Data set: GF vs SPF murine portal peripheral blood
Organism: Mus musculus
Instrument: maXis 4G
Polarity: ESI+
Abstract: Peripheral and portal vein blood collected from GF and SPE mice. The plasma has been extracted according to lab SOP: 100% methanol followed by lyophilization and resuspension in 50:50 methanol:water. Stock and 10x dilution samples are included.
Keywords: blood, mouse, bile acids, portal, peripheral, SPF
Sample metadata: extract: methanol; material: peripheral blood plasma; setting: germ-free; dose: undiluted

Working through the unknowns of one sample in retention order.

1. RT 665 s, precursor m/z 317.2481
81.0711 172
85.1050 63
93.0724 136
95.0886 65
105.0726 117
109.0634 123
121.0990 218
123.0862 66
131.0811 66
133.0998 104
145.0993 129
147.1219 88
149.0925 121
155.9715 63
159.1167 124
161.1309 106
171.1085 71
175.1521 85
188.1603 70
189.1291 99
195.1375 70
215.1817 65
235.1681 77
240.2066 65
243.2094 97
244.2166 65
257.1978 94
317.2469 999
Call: Best ion formula, uncertain: C21H33O2+.

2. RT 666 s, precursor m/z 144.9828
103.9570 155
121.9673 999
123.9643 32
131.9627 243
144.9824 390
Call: Reads as inorganic or metal-containing ion. This scan alone may not settle the call. (p = 0.59)

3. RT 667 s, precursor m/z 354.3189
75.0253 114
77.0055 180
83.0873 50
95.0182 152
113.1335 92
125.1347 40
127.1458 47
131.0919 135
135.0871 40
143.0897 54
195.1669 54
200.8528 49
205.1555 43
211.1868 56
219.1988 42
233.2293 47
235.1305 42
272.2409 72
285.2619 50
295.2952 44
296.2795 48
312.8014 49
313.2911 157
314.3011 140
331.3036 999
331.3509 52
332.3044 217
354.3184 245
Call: By mass alone: 113.1335 C8H17+, 83.0873 C6H11+.

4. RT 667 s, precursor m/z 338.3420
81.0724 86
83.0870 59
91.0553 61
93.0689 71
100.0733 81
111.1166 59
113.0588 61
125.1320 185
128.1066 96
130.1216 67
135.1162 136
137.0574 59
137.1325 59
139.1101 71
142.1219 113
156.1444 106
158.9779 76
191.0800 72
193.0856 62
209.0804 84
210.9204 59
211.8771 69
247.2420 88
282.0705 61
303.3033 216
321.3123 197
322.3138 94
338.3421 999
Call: Best ion formula, uncertain: C22H44NO+.

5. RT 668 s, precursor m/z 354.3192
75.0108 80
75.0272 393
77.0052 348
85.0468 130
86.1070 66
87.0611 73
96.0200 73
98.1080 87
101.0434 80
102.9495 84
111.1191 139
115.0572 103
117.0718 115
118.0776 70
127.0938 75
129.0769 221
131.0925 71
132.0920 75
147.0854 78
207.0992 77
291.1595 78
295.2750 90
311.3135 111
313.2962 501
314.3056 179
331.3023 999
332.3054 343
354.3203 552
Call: Mass differences fit HNCO to 311.3135.

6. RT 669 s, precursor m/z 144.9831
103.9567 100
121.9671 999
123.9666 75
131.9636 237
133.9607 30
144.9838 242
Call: Reads as inorganic or metal-containing ion. This scan alone may not settle the call. (p = 0.51)

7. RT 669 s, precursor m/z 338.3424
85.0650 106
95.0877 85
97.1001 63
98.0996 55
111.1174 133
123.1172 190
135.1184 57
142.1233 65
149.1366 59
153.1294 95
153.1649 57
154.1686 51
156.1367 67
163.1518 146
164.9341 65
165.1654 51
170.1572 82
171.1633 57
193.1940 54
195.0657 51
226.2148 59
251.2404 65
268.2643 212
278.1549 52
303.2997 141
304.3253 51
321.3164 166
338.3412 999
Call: Likely the lipid FA 22:1 amide (C22H43NO, [M+H]+).

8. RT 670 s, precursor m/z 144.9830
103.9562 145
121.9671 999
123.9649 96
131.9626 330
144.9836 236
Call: Reads as chromium adduct ion (CrC2H7NO3+). This scan alone may not settle the call. (p = 0.84)

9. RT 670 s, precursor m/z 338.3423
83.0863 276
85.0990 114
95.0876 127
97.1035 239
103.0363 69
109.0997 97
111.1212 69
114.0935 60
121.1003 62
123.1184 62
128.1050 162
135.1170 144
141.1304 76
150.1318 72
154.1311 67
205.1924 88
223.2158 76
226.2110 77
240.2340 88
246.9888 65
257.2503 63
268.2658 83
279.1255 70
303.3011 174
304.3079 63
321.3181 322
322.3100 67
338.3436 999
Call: Likely the lipid FA 22:1 amide (C22H43NO, [M+H]+).

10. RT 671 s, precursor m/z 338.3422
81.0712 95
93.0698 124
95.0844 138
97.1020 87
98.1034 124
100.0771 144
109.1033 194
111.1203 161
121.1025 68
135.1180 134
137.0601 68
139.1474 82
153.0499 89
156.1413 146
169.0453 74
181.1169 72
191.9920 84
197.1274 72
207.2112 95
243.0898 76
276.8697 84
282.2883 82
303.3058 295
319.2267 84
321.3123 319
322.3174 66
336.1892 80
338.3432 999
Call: Best ion formula, uncertain: C22H44NO+.

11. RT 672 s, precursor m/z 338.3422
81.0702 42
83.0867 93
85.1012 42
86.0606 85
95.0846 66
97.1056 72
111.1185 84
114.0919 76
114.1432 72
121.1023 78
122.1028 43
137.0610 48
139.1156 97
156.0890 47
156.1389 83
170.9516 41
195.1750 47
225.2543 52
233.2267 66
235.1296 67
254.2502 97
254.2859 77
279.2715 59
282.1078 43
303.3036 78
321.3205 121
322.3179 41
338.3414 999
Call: Best ion formula, uncertain: C22H44NO+.

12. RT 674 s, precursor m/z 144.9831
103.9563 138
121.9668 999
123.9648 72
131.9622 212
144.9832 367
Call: Reads as chromium adduct ion (CrC2H7NO3+). This scan alone may not settle the call. (p = 0.84)

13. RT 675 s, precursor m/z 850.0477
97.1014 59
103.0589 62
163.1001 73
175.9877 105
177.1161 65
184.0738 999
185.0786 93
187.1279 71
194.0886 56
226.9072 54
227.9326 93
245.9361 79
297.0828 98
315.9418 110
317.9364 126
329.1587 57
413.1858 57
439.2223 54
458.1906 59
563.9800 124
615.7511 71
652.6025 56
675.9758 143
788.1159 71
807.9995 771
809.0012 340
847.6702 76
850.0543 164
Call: Mass differences fit C3H6 to 807.9995. By mass alone: 97.1014 C7H13+.

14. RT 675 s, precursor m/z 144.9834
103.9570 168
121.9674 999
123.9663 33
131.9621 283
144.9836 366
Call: Reads as chromium adduct ion (CrC2H7NO3+). This scan alone may not settle the call. (p = 0.84)

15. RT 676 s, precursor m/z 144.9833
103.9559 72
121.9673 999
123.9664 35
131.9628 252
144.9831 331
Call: Reads as chromium adduct ion (CrC2H7NO3+). This scan alone may not settle the call. (p = 0.84)

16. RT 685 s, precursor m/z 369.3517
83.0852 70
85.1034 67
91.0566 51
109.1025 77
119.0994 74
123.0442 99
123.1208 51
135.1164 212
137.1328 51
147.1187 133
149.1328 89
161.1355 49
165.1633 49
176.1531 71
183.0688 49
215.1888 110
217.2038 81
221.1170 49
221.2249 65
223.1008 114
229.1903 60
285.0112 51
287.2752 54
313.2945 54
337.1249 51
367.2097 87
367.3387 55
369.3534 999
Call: The ion is C27H45+. This scan alone may not settle the call.

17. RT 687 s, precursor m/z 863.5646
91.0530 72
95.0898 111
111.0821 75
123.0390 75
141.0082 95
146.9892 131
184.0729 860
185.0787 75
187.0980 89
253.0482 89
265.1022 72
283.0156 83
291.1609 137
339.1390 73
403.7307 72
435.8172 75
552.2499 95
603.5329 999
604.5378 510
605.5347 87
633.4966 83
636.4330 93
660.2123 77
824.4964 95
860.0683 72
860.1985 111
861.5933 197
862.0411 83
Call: By mass alone: 111.0821 C7H11O+.

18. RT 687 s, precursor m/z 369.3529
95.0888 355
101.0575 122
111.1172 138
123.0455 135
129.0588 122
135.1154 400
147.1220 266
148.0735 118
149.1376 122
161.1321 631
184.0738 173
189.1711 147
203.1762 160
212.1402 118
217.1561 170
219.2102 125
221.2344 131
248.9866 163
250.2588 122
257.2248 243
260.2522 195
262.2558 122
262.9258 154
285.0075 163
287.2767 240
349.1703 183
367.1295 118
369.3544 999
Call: The ion is C27H45+. This scan alone may not settle the call. Much of the strong signal is not assigned to this ion.

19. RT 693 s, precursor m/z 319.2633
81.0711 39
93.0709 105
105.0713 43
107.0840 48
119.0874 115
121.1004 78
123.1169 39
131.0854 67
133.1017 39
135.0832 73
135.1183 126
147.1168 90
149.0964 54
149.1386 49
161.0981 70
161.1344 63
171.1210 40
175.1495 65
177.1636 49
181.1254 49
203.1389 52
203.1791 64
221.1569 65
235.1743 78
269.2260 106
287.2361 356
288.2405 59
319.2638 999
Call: A weak lead: FA 20:4 methyl ester, C21H34O2, [M+H]+. (p = 0.54).
Fragment ions: 81.0711: C6H9+ | 93.0709: C7H9+ | 105.0713: C8H9+ | 119.0874: C9H11+ | 123.1169: C9H15+ | 131.0854: C10H11+ | 133.1017: C10H13+ | 135.1183: C10H15+ | 147.1168: C11H15+ | 149.0964: C10H13O+ | 161.0981: C11H13O+ | 161.1344: C12H17+ | 175.1495: C13H19+ | 177.1636: C13H21+ | 203.1791: C15H23+ | 269.2260: C20H29+ (loss of CH6O2) | 287.2361: C20H31O+ (loss of CH4O) | 319.2638: C21H35O2+ precursor
